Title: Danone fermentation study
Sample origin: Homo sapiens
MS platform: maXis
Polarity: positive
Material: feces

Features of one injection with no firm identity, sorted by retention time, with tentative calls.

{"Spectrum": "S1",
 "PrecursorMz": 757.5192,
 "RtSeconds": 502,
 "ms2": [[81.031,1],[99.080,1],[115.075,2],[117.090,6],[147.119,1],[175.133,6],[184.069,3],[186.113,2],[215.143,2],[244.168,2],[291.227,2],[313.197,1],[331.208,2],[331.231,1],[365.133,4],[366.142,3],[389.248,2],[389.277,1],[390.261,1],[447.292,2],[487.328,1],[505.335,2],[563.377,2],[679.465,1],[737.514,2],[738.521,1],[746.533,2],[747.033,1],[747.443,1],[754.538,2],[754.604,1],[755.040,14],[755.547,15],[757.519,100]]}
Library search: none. No confident formula. Precursor loses HF to 737.514. Small ions: 115.075 C6H11O2+, 99.080 C6H11O+.

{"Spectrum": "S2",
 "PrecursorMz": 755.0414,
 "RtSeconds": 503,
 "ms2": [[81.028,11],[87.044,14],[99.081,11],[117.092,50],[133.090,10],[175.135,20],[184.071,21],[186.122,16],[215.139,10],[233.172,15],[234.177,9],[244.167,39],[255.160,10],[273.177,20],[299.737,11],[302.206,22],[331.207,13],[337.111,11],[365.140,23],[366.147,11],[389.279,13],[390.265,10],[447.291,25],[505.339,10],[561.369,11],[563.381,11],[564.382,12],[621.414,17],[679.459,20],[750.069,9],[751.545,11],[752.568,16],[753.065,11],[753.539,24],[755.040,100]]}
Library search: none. No confident formula. Small ions: 117.092 C6H13O2+, 87.044 C4H7O2+.

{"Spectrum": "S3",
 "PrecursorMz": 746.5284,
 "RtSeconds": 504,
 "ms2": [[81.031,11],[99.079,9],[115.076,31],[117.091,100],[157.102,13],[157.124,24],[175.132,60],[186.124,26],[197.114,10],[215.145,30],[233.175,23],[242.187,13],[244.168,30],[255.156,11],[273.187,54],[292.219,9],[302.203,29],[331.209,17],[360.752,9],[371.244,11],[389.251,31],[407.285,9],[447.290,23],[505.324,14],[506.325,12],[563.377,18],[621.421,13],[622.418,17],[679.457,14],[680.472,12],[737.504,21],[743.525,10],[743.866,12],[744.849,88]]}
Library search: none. No confident formula. Small ions: 117.091 C6H13O2+, 115.076 C6H11O2+.

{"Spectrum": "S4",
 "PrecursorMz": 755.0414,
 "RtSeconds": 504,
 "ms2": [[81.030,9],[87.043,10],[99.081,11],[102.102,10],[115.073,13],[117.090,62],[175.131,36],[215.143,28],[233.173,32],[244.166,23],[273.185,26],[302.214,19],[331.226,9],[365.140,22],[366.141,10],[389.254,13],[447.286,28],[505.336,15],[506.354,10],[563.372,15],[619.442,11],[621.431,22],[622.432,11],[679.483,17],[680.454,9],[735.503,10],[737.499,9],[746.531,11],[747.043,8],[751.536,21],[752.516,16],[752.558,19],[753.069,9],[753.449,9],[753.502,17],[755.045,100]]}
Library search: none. No confident formula. Small ions: 102.102 C4H12N3+, 99.081 C6H11O+, 87.043 C4H7O2+.

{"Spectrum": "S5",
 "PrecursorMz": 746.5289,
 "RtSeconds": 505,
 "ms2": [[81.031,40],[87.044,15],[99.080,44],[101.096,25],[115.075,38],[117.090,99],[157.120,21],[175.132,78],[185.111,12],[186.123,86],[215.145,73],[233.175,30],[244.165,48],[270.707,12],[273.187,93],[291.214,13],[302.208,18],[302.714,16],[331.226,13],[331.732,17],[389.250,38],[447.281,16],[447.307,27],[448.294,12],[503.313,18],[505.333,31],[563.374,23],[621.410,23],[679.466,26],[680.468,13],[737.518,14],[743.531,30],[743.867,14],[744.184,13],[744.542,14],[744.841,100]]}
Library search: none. No confident formula. Small ions: 115.075 C6H11O2+, 101.096 C6H13O+, 87.044 C4H7O2+.

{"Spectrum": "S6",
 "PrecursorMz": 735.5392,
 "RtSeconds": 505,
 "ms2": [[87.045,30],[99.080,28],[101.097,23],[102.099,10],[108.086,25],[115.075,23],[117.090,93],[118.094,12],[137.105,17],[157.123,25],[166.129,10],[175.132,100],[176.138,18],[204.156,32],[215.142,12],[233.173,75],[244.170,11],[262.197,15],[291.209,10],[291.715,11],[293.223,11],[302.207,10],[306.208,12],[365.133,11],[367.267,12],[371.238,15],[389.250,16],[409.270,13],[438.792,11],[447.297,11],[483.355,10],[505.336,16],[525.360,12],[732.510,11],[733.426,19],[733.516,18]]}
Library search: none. No confident formula. Small ions: 157.123 C9H17O2+, 115.075 C6H11O2+, 101.097 C6H13O+, 99.080 C6H11O+.

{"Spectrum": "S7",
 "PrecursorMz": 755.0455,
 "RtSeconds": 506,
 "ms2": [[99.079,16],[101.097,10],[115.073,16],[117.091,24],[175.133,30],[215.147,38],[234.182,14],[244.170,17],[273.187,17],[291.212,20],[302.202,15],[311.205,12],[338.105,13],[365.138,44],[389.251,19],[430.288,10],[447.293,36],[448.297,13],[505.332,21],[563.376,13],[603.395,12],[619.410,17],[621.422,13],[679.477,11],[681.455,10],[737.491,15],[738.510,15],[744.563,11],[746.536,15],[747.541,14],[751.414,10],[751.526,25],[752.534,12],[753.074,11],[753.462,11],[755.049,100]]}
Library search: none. No confident formula. Small ions: 117.091 C6H13O2+, 101.097 C6H13O+.

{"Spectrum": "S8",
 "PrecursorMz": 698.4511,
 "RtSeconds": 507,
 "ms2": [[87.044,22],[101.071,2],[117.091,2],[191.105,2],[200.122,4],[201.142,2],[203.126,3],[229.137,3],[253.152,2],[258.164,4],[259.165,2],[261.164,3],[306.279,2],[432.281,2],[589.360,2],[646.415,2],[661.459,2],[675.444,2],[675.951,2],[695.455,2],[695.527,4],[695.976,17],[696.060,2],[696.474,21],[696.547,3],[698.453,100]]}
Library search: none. No confident formula. Small ions: 117.091 C6H13O2+, 101.071 C4H9N2O+, 87.044 C4H7O2+.
